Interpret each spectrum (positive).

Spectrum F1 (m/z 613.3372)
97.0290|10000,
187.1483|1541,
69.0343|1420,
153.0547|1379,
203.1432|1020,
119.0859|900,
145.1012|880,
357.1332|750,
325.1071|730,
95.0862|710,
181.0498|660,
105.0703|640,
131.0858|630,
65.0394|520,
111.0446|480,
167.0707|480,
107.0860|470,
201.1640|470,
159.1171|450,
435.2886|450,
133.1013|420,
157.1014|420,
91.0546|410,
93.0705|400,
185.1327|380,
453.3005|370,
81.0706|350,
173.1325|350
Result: Best ion formula, uncertain: C35H49O9+. (p = 0.85). Energy setting: 27.5.
Peaks:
m/z 65.0394 C5H5+
m/z 69.0343 C4H5O+
m/z 91.0546 C7H7+
m/z 93.0705 C7H9+
m/z 95.0862 C7H11+
m/z 97.0290 C5H5O2+
m/z 105.0703 C8H9+
m/z 107.0860 C8H11+
m/z 111.0446 C6H7O2+
m/z 119.0859 C9H11+
m/z 131.0858 C10H11+
m/z 133.1013 C10H13+
m/z 145.1012 C11H13+
m/z 153.0547 C8H9O3+
m/z 157.1014 C12H13+
m/z 159.1171 C12H15+
m/z 167.0707 C9H11O3+
m/z 181.0498 C9H9O4+
m/z 187.1483 C14H19+
m/z 201.1640 C15H21+
m/z 203.1432 C14H19O+
m/z 325.1071 C19H17O5+
m/z 357.1332 C20H21O6+

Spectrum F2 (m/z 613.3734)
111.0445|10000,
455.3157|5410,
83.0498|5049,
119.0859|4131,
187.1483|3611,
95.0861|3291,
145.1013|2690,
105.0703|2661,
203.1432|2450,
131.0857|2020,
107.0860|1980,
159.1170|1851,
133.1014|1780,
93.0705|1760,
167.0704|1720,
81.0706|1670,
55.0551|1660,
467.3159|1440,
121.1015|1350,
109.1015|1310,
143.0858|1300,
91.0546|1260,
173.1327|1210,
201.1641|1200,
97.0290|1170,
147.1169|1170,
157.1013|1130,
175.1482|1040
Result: Best ion formula, uncertain: C36H53O8+. (p = 0.77). Energy setting: 27.5.
Peaks:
m/z 55.0551 C4H7+
m/z 81.0706 C6H9+
m/z 83.0498 C5H7O+
m/z 91.0546 C7H7+
m/z 93.0705 C7H9+
m/z 95.0861 C7H11+
m/z 97.0290 C5H5O2+
m/z 105.0703 C8H9+
m/z 107.0860 C8H11+
m/z 109.1015 C8H13+
m/z 111.0445 C6H7O2+
m/z 119.0859 C9H11+
m/z 121.1015 C9H13+
m/z 131.0857 C10H11+
m/z 133.1014 C10H13+
m/z 143.0858 C11H11+
m/z 145.1013 C11H13+
m/z 147.1169 C11H15+
m/z 157.1013 C12H13+
m/z 159.1170 C12H15+
m/z 167.0704 C9H11O3+
m/z 173.1327 C13H17+
m/z 175.1482 C13H19+
m/z 187.1483 C14H19+
m/z 201.1641 C15H21+
m/z 203.1432 C14H19O+
m/z 455.3157 C29H43O4+
m/z 467.3159 C30H43O4+

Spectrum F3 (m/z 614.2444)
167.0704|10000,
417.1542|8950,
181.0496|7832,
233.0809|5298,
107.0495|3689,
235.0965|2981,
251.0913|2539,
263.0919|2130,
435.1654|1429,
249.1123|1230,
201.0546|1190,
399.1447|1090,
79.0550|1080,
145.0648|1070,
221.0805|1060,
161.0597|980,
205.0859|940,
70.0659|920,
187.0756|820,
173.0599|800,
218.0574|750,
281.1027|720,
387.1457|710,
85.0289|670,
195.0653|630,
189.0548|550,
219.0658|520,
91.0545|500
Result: Tentatively COc1cc(C(=O)C2COC(c3cc(OC)c(OC4OC(CO)C(O)C(O)C4O)c(OC)c3)C2CO)cc(OC)c1O or a related isomer (C28H36O14, [M+NH4]+). (p = 0.51). Energy setting: 27.5.
Peaks:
m/z 79.0550 C6H7+
m/z 85.0289 C4H5O2+
m/z 91.0545 C7H7+
m/z 107.0495 C7H7O+
m/z 145.0648 C10H9O+
m/z 161.0597 C10H9O2+
m/z 167.0704 C9H11O3+
m/z 173.0599 C11H9O2+
m/z 181.0496 C9H9O4+
m/z 187.0756 C12H11O2+
m/z 189.0548 C11H9O3+
m/z 195.0653 C10H11O4+
m/z 201.0546 C12H9O3+
m/z 205.0859 C12H13O3+
m/z 219.0658 C12H11O4+
m/z 221.0805 C12H13O4+
m/z 233.0809 C13H13O4+
m/z 235.0965 C13H15O4+
m/z 249.1123 C14H17O4+
m/z 251.0913 C13H15O5+
m/z 263.0919 C14H15O5+
m/z 281.1027 C14H17O6+
m/z 387.1457 C21H23O7+
m/z 417.1542 C22H25O8+
m/z 435.1654 C22H27O9+

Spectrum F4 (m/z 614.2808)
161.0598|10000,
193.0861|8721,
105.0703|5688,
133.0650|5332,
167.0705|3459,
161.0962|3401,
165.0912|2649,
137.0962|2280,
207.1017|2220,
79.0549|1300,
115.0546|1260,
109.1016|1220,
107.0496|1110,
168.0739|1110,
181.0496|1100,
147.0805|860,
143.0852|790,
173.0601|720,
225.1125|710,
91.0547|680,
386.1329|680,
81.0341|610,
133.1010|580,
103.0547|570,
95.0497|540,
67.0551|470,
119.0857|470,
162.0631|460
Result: Best ion formula, uncertain: C29H44NO13+. (p = 0.88). Energy setting: 27.5.
Peaks:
m/z 67.0551 C5H7+
m/z 79.0549 C6H7+
m/z 81.0341 C5H5O+
m/z 91.0547 C7H7+
m/z 95.0497 C6H7O+
m/z 103.0547 C8H7+
m/z 105.0703 C8H9+
m/z 107.0496 C7H7O+
m/z 109.1016 C8H13+
m/z 115.0546 C9H7+
m/z 119.0857 C9H11+
m/z 133.0650 C9H9O+
m/z 133.1010 C10H13+
m/z 137.0962 C9H13O+
m/z 143.0852 C11H11+
m/z 147.0805 C10H11O+
m/z 161.0598 C10H9O2+
m/z 161.0962 C11H13O+
m/z 165.0912 C10H13O2+
m/z 167.0705 C9H11O3+
m/z 173.0601 C11H9O2+
m/z 181.0496 C9H9O4+
m/z 193.0861 C11H13O3+
m/z 207.1017 C12H15O3+
m/z 225.1125 C12H17O4+

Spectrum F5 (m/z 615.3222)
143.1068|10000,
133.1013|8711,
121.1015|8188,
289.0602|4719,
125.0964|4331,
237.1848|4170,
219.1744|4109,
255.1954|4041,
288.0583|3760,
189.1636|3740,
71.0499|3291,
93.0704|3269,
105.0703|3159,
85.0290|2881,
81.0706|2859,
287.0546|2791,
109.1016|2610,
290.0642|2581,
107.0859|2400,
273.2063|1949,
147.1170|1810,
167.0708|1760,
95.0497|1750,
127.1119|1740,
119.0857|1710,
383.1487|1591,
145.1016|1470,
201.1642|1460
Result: Ranked ion formulas (unconfirmed): C27H51O15+ (86% of fragment height). Top candidate: [M+H]+ of C27H50O15. If C27H51O15+: assigned ions: 273.2063 C15H29O4+, 255.1954 C15H27O3+, 237.1848 C15H25O2+, 219.1744 C15H23O+, 201.1642 C15H21+, 189.1636 C14H21+, 167.0708 C9H11O3+, 147.1170 C11H15+, 145.1016 C11H13+, 143.1068 C8H15O2+, 133.1013 C10H13+, 127.1119 C8H15O+, 125.0964 C8H13O+, 121.1015 C9H13+, 119.0857 C9H11+, 109.1016 C8H13+, 107.0859 C8H11+, 105.0703 C8H9+, 95.0497 C6H7O+, 93.0704 C7H9+, 85.0290 C4H5O2+, 81.0706 C6H9+, 71.0499 C4H7O+. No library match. Energy setting: 27.5.

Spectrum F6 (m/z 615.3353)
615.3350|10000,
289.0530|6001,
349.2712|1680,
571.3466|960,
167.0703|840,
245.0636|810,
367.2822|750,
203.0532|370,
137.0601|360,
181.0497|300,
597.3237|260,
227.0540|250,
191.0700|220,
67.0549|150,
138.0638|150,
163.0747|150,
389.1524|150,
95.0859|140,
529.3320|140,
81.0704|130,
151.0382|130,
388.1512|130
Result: Ion C29H52NaO12+, likely [M+Na]+ of C29H52O12; structure open. (p = 0.87). Energy setting: 27.5.
Peaks:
m/z 137.0601 C8H9O2+
m/z 167.0703 C9H11O3+
m/z 181.0497 C9H9O4+
m/z 203.0532 C6H12NaO6+
m/z 227.0540 C8H12NaO6+
m/z 245.0636 C8H14NaO7+
m/z 289.0530 C9H14NaO9+
m/z 349.2712 C20H38NaO3+
m/z 367.2822 C20H40NaO4+
m/z 571.3466 C28H52NaO10+ loss of CO2
m/z 615.3350 C29H52NaO12+ (precursor)

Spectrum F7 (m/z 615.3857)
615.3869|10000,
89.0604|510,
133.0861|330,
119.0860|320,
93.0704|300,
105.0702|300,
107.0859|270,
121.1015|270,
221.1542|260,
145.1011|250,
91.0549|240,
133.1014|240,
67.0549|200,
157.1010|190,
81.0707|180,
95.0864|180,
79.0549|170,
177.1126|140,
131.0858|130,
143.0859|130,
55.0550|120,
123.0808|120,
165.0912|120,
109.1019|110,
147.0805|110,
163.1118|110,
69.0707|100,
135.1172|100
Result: By mass alone: 163.1118 C11H15O+, 145.1011 C11H13+, 143.0859 C11H11+, 135.1172 C10H15+, 133.1014 C10H13+, 133.0861 C6H13O3+, 131.0858 C10H11+, 123.0808 C8H11O+, 121.1015 C9H13+, 119.0860 C9H11+, 109.1019 C8H13+, 107.0859 C8H11+, 105.0702 C8H9+, 93.0704 C7H9+, 91.0549 C7H7+, 89.0604 C4H9O2+, 79.0549 C6H7+. Often a marker: 133.0861 (polyethylene glycol unit), 91.0549 (benzyl or tropylium), 89.0604 (polyethylene glycol unit); isomers are possible. Ranked ion formulas (unconfirmed): C31H55N2O10+ (82% of fragment height). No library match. Energy setting: 27.5.

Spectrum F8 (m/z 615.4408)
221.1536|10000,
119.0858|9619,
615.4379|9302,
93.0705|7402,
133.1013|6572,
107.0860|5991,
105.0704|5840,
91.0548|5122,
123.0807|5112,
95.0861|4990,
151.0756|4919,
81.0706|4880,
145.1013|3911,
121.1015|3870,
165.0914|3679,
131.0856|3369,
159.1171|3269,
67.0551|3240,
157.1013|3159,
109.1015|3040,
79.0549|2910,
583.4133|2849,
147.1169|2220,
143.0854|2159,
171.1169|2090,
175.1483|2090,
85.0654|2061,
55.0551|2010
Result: Ranked ion formulas (unconfirmed): C41H59O4+ (96% of fragment height); C34H64O7P+ (96% of fragment height). Top candidate: [M+H]+ of C41H58O4. If C41H59O4+: assigned ions: 221.1536 C14H21O2+, 175.1483 C13H19+, 171.1169 C13H15+, 165.0914 C10H13O2+, 159.1171 C12H15+, 157.1013 C12H13+, 151.0756 C9H11O2+, 147.1169 C11H15+, 145.1013 C11H13+, 143.0854 C11H11+, 133.1013 C10H13+, 131.0856 C10H11+, 123.0807 C8H11O+, 121.1015 C9H13+, 119.0858 C9H11+, 109.1015 C8H13+, 107.0860 C8H11+, 105.0704 C8H9+, 95.0861 C7H11+, 93.0705 C7H9+, 91.0548 C7H7+, 85.0654 C5H9O+, 81.0706 C6H9+, 79.0549 C6H7+, 67.0551 C5H7+, 55.0551 C4H7+. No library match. Energy setting: 27.5.

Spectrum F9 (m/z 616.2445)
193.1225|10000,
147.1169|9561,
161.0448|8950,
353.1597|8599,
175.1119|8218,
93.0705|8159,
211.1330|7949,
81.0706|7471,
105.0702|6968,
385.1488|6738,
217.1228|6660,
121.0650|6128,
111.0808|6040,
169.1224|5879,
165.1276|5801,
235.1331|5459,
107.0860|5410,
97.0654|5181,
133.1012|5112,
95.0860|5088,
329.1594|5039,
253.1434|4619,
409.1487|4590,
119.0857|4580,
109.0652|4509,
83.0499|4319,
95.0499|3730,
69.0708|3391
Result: By mass alone: 169.1224 C10H17O2+, 165.1276 C11H17O+, 161.0448 C6H9O5+, 147.1169 C11H15+, 133.1012 C10H13+, 121.0650 C8H9O+, 119.0857 C9H11+, 111.0808 C7H11O+, 109.0652 C7H9O+, 107.0860 C8H11+, 105.0702 C8H9+, 97.0654 C6H9O+, 95.0860 C7H11+, 95.0499 C6H7O+, 93.0705 C7H9+. Ranked ion formulas (unconfirmed): C37H34N3O6+ (90% of fragment height). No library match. Energy setting: 27.5.

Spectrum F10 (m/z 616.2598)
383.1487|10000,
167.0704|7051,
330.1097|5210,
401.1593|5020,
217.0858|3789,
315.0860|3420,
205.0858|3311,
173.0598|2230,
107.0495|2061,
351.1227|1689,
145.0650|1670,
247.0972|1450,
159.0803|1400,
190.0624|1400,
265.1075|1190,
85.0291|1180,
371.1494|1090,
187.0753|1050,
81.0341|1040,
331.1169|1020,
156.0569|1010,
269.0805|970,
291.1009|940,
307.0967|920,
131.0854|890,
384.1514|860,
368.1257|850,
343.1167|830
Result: Ion C28H42NO14+, likely [M+NH4]+ of C28H38O14; structure open. (p = 0.95). Energy setting: 27.5.
Peaks:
m/z 81.0341 C5H5O+
m/z 85.0291 C4H5O2+
m/z 107.0495 C7H7O+
m/z 131.0854 C10H11+
m/z 145.0650 C10H9O+
m/z 156.0569 C11H8O+•
m/z 159.0803 C11H11O+
m/z 167.0704 C9H11O3+
m/z 173.0598 C11H9O2+
m/z 187.0753 C12H11O2+
m/z 190.0624 C11H10O3+•
m/z 205.0858 C12H13O3+
m/z 217.0858 C13H13O3+
m/z 247.0972 C14H15O4+
m/z 265.1075 C14H17O5+
m/z 269.0805 C16H13O4+
m/z 307.0967 C19H15O4+
m/z 330.1097 C18H18O6+•

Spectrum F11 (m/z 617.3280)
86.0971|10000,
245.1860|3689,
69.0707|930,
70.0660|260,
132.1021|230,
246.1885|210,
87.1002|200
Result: By mass alone: 86.0971 C5H12N+. Often a marker: 86.0971 (leucine or isoleucine immonium); isomers are possible. Ranked ion formulas (unconfirmed): C29H49N2O12+ (66% of fragment height). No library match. Energy setting: 27.5.

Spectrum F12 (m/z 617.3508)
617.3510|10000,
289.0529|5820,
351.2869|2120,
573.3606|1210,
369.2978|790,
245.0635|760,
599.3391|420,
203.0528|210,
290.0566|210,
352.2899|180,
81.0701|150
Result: Ion C29H54NaO12+, likely [M+Na]+ of C29H54O12; structure open. (p = 0.87). Energy setting: 27.5.
Peaks:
m/z 245.0635 C8H14NaO7+
m/z 289.0529 C9H14NaO9+
m/z 351.2869 C20H40NaO3+
m/z 369.2978 C20H42NaO4+
m/z 573.3606 C28H54NaO10+ loss of CO2
m/z 617.3510 C29H54NaO12+ (precursor)

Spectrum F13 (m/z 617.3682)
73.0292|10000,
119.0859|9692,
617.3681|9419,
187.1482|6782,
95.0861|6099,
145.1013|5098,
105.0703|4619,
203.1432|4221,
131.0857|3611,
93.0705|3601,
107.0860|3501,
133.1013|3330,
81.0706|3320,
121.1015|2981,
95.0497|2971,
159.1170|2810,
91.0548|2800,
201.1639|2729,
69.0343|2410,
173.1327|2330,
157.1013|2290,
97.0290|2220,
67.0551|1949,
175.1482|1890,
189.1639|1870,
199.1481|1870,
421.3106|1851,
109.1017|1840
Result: Best ion formula, uncertain: C35H53O9+. (p = 0.83). Energy setting: 27.5.
Peaks:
m/z 67.0551 C5H7+
m/z 69.0343 C4H5O+
m/z 73.0292 C3H5O2+
m/z 81.0706 C6H9+
m/z 91.0548 C7H7+
m/z 93.0705 C7H9+
m/z 95.0497 C6H7O+
m/z 95.0861 C7H11+
m/z 97.0290 C5H5O2+
m/z 105.0703 C8H9+
m/z 107.0860 C8H11+
m/z 109.1017 C8H13+
m/z 119.0859 C9H11+
m/z 121.1015 C9H13+
m/z 131.0857 C10H11+
m/z 133.1013 C10H13+
m/z 145.1013 C11H13+
m/z 157.1013 C12H13+
m/z 159.1170 C12H15+
m/z 173.1327 C13H17+
m/z 175.1482 C13H19+
m/z 187.1482 C14H19+
m/z 189.1639 C14H21+
m/z 199.1481 C15H19+
m/z 201.1639 C15H21+
m/z 203.1432 C14H19O+
m/z 421.3106 C29H41O2+
m/z 617.3681 C35H53O9+ (precursor)

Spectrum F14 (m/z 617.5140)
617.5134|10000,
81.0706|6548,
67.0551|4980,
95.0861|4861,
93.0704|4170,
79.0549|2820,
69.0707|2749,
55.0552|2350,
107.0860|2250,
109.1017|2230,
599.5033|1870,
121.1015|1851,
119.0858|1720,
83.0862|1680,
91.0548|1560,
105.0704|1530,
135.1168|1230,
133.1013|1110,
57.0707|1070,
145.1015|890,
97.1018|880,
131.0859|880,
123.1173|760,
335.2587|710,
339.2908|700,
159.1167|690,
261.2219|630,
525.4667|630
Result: Best ion formula, uncertain: C39H69O5+. Energy setting: 27.5.
Peaks:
m/z 55.0552 C4H7+
m/z 57.0707 C4H9+
m/z 67.0551 C5H7+
m/z 69.0707 C5H9+
m/z 79.0549 C6H7+
m/z 81.0706 C6H9+
m/z 83.0862 C6H11+
m/z 91.0548 C7H7+
m/z 93.0704 C7H9+
m/z 95.0861 C7H11+
m/z 97.1018 C7H13+
m/z 105.0704 C8H9+
m/z 107.0860 C8H11+
m/z 109.1017 C8H13+
m/z 119.0858 C9H11+
m/z 121.1015 C9H13+
m/z 123.1173 C9H15+
m/z 131.0859 C10H11+
m/z 133.1013 C10H13+
m/z 135.1168 C10H15+
m/z 145.1015 C11H13+
m/z 159.1167 C12H15+
m/z 261.2219 C18H29O+
m/z 335.2587 C21H35O3+
m/z 339.2908 C21H39O3+
m/z 525.4667 C36H61O2+ loss of C3H8O3
m/z 599.5033 C39H67O4+ loss of H2O
m/z 617.5134 C39H69O5+ (precursor)

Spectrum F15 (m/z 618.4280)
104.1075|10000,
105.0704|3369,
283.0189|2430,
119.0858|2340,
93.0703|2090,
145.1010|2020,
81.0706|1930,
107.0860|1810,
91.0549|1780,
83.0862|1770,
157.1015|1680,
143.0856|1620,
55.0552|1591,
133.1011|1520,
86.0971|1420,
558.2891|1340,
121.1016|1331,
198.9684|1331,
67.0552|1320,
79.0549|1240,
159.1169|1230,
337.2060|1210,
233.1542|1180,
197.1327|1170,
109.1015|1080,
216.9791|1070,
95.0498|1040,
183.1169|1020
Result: By mass alone: 159.1169 C12H15+, 157.1015 C12H13+, 145.1010 C11H13+, 143.0856 C11H11+, 133.1011 C10H13+, 121.1016 C9H13+, 119.0858 C9H11+, 109.1015 C8H13+, 107.0860 C8H11+, 105.0704 C8H9+, 104.1075 C5H14NO+, 95.0498 C6H7O+, 93.0703 C7H9+, 91.0549 C7H7+, 86.0971 C5H12N+, 83.0862 C6H11+, 79.0549 C6H7+. Often a marker: 104.1075 (choline), 91.0549 (benzyl or tropylium); isomers are possible. Ranked ion formulas (unconfirmed): C36H61NO5P+ (78% of fragment height). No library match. Energy setting: 27.5.

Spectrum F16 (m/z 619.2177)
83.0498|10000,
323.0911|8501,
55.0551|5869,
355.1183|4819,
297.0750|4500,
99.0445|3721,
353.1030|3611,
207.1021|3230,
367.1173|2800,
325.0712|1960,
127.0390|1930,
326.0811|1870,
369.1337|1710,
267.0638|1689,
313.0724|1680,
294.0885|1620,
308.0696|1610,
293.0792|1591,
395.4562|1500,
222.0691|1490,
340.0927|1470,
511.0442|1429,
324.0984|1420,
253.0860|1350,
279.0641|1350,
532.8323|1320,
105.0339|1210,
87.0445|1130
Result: Best ion formula, uncertain: C34H35O11+. (p = 0.59). Energy setting: 27.5.
Peaks:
m/z 55.0551 C4H7+
m/z 83.0498 C5H7O+
m/z 87.0445 C4H7O2+
m/z 99.0445 C5H7O2+
m/z 105.0339 C7H5O+
m/z 127.0390 C6H7O3+
m/z 207.1021 C12H15O3+
m/z 253.0860 C16H13O3+
m/z 294.0885 C18H14O4+•
m/z 308.0696 C18H12O5+•
m/z 313.0724 C17H13O6+
m/z 325.0712 C18H13O6+
m/z 353.1030 C20H17O6+
m/z 355.1183 C20H19O6+
m/z 367.1173 C21H19O6+
m/z 369.1337 C21H21O6+

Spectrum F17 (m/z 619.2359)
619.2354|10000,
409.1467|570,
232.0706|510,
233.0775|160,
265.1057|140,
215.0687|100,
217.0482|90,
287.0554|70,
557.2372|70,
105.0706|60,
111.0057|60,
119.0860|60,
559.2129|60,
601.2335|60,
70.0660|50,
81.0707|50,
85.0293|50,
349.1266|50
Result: Best ion formula, uncertain: C29H40NaO13+. (p = 0.61). Energy setting: 27.5.
Peaks:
m/z 81.0707 C6H9+
m/z 85.0293 C4H5O2+
m/z 105.0706 C8H9+
m/z 111.0057 C3H4NaO3+
m/z 119.0860 C9H11+
m/z 215.0687 C11H12NaO3+
m/z 217.0482 C10H10NaO4+
m/z 232.0706 C11H13NaO4+•
m/z 265.1057 C12H18NaO5+
m/z 287.0554 C15H11O6+
m/z 349.1266 C16H22NaO7+
m/z 409.1467 C18H26NaO9+
m/z 557.2372 C28H38NaO10+ loss of CH2O3
m/z 619.2354 C29H40NaO13+ (precursor)

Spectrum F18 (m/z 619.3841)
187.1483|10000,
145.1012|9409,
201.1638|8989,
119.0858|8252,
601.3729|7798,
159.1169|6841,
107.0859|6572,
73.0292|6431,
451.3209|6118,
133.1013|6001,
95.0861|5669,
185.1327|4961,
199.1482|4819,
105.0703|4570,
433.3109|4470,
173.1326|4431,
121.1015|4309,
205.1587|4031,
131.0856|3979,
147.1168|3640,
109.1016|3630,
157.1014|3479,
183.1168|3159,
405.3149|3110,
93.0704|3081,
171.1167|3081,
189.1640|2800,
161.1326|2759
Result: Ion C35H55O9+, likely [M+H]+ of C35H54O9; structure open. (p = 0.87). Energy setting: 27.5.
Peaks:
m/z 73.0292 C3H5O2+
m/z 93.0704 C7H9+
m/z 95.0861 C7H11+
m/z 105.0703 C8H9+
m/z 107.0859 C8H11+
m/z 109.1016 C8H13+
m/z 119.0858 C9H11+
m/z 121.1015 C9H13+
m/z 131.0856 C10H11+
m/z 133.1013 C10H13+
m/z 145.1012 C11H13+
m/z 147.1168 C11H15+
m/z 157.1014 C12H13+
m/z 159.1169 C12H15+
m/z 161.1326 C12H17+
m/z 171.1167 C13H15+
m/z 173.1326 C13H17+
m/z 183.1168 C14H15+
m/z 185.1327 C14H17+
m/z 187.1483 C14H19+
m/z 189.1640 C14H21+
m/z 199.1482 C15H19+
m/z 201.1638 C15H21+
m/z 205.1587 C14H21O+
m/z 405.3149 C29H41O+
m/z 451.3209 C30H43O3+

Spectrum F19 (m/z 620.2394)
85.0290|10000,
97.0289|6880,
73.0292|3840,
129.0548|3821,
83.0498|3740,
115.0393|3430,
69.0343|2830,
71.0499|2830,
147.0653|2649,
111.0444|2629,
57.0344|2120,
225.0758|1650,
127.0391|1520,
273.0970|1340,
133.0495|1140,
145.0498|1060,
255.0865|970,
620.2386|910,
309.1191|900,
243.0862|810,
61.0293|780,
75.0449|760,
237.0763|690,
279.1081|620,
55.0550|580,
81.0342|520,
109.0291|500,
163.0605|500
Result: Best ion formula, uncertain: C23H42NO18+. (p = 0.65). Energy setting: 27.5.
Peaks:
m/z 55.0550 C4H7+
m/z 57.0344 C3H5O+
m/z 61.0293 C2H5O2+
m/z 69.0343 C4H5O+
m/z 71.0499 C4H7O+
m/z 73.0292 C3H5O2+
m/z 75.0449 C3H7O2+
m/z 81.0342 C5H5O+
m/z 83.0498 C5H7O+
m/z 85.0290 C4H5O2+
m/z 97.0289 C5H5O2+
m/z 109.0291 C6H5O2+
m/z 111.0444 C6H7O2+
m/z 115.0393 C5H7O3+
m/z 127.0391 C6H7O3+
m/z 129.0548 C6H9O3+
m/z 133.0495 C5H9O4+
m/z 145.0498 C6H9O4+
m/z 147.0653 C6H11O4+
m/z 163.0605 C6H11O5+
m/z 225.0758 C11H13O5+
m/z 237.0763 C12H13O5+
m/z 243.0862 C11H15O6+
m/z 255.0865 C12H15O6+
m/z 273.0970 C12H17O7+
m/z 279.1081 C11H19O8+
m/z 309.1191 C12H21O9+
m/z 620.2386 C23H42NO18+ (precursor)

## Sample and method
Study organism: Platycodon grandiflorus
Acquired on: Q Exactive
Project: Reference metabolome of Platycodon grandiflorus, several tissues, redundant spectra removed
